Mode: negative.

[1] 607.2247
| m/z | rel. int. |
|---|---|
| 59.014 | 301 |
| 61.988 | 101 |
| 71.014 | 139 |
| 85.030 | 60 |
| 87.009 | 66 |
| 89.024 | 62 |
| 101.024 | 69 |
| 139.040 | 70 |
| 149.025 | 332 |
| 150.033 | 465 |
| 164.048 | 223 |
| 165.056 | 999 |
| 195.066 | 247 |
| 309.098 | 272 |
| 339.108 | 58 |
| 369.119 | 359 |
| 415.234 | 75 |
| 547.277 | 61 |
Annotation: Fragments with one fitting formula: 139.040 C7H7O3-, 101.024 C4H5O3-, 89.024 C3H5O3-, 87.009 C3H3O3-, 85.030 C4H5O2-, 71.014 C3H3O2-, 59.014 C2H3O2-. Ranked ion formulas (unconfirmed): C27H35N4O12-, score 0.13. Collision energy 27.5.

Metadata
Species named by the depositors: Quercus aliena var. acutiserrata
Instrument: Q Exactive
Project: Reference metabolome of Quercus aliena var. acutiserrata, several tissues, redundant spectra removed
